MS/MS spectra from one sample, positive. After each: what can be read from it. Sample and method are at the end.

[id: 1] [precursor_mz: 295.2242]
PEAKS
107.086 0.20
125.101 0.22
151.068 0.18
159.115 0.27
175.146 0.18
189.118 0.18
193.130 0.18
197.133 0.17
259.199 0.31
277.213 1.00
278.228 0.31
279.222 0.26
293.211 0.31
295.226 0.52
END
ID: Ion formula C18H31O3+; adduct and structure open. This scan alone may not settle the call. RT = 5.4 min

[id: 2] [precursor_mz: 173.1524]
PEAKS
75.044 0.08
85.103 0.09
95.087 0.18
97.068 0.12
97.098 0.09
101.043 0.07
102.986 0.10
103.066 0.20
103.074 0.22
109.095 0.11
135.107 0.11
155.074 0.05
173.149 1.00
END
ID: Small ions: 75.044 C3H7O2+. RT = 5.5 min

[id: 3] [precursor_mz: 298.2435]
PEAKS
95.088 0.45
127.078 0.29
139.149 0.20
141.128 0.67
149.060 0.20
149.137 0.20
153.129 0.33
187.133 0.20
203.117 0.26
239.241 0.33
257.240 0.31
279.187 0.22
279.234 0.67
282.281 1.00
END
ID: Unassigned. RT = 5.5 min

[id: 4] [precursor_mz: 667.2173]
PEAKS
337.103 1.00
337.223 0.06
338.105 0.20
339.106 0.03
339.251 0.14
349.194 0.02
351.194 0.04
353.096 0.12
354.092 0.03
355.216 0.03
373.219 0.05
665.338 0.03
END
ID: Tentative formulas, best first: C35H41O9P2+ (88% of fragment height). RT = 5.6 min

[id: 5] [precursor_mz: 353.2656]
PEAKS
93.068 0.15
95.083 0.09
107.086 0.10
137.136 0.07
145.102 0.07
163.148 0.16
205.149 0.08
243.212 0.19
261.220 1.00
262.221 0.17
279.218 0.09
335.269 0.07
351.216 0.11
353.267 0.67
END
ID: C21H37O4+; most likely C21H36O4 as [M+H]+. No structure assigned. RT = 5.5 min.
Peak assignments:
  m/z 93.068 C7H9+
  m/z 107.086 C8H11+
  m/z 145.102 C11H13+
  m/z 163.148 C12H19+
  m/z 243.212 C18H27+
  m/z 261.220 C18H29O+ loss of C3H8O3
  m/z 353.267 precursor

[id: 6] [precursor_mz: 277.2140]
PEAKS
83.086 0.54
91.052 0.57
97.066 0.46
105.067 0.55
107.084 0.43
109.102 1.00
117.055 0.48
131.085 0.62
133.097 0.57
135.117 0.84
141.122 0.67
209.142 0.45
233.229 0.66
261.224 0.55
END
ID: Small ions: 109.102 C8H13+, 83.086 C6H11+. RT = 5.6 min

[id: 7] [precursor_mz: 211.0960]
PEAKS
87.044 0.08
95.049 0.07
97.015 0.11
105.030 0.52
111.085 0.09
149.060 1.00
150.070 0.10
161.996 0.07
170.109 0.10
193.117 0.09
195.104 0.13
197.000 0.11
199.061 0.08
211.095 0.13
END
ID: C11H15O4+; most likely C11H14O4 as [M+H]+. No structure assigned. RT = 5.4 min.
Peak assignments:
  m/z 87.044 C4H7O2+
  m/z 95.049 C6H7O+
  m/z 149.060 C9H9O2+ loss of C2H6O2
  m/z 211.095 precursor
Possible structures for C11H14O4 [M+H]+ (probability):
  2-(2-Hydroxyethoxy)ethyl benzoate, O=C(OCCOCCO)c1ccccc1: 46%
  2-(methoxymethoxy)ethyl benzoate, COCOCCOC(=O)c1ccccc1: 19%
  not listed: 35%

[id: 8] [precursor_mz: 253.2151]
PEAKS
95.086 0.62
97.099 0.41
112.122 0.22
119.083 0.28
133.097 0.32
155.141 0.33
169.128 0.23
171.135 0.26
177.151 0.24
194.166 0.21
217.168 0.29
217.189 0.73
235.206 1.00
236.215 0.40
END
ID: Ion formula C16H29O2+; adduct and structure open. Much of the strong signal is not assigned to this ion. RT = 5.6 min

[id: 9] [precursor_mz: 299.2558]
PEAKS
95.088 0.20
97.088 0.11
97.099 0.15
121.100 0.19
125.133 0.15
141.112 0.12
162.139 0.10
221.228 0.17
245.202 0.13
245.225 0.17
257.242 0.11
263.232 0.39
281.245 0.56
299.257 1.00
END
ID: Best ion formula, uncertain: C18H35O3+. RT = 5.5 min

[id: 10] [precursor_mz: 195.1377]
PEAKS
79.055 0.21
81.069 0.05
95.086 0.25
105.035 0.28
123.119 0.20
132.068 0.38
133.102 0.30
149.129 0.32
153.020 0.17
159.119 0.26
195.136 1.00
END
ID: C12H19O2+; most likely C12H18O2 as [M+H]+. No structure assigned. RT = 5.4 min.
Peak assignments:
  m/z 79.055 C6H7+
  m/z 81.069 C6H9+
  m/z 95.086 C7H11+
  m/z 105.035 C7H5O+ loss of C5H14O
  m/z 133.102 C10H13+ loss of C2H6O2
  m/z 159.119 C12H15+ loss of 2 H2O
  m/z 195.136 precursor
Possible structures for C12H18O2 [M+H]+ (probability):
  Cnidilide, CCCCC1OC(=O)C2C=CCCC12: 33%
  1,6-dimethyl-4-oxatricyclo[4.3.1.13,8]undecan-5-one, CC12CC3CC(C1)OC(=O)C(C)(C3)C2: 6%
  3-butyl-5,6,7,7a-tetrahydro-3H-2-benzofuran-1-one, CCCCC1OC(=O)C2CCCC=C12: 5%
  not listed: 56%

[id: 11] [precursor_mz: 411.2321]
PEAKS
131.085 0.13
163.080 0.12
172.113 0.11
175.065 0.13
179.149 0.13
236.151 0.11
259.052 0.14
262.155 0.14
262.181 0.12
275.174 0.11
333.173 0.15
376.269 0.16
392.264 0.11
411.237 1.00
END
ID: Best ion formula, uncertain: C20H36NaO7+. Another ion of the same compound would help confirm this. RT = 5.5 min

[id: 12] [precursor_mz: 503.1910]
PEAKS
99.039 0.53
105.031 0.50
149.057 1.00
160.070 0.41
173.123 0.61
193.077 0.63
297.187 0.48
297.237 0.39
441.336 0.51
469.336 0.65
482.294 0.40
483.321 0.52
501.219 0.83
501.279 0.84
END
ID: Best ion formula, uncertain: C26H31O10+. This scan alone may not settle the call. Much of the strong signal is not assigned to this ion. RT = 5.6 min

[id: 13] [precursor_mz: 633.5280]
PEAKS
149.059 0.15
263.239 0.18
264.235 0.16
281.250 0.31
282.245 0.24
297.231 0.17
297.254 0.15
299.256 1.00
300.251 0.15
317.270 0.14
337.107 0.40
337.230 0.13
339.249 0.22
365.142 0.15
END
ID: Ion formula C36H73O8+; adduct and structure open. This scan alone may not settle the call. RT = 5.6 min

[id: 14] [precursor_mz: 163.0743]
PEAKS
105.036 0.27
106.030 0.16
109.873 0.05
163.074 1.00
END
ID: Best ion formula, uncertain: C10H11O2+. RT = 5.5 min

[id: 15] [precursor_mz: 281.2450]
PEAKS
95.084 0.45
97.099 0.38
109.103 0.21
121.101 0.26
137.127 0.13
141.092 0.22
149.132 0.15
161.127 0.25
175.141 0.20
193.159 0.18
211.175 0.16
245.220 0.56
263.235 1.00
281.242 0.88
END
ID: Neutral losses: H2O to 263.235. RT = 5.5 min

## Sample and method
Organism: Homo sapiens
Instrument: maXis
Method: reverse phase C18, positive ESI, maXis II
Treatment: decomposition of donor body outdoors
Material: skin swab
Extract: 80% methanol
Clinical group: deceased
Project: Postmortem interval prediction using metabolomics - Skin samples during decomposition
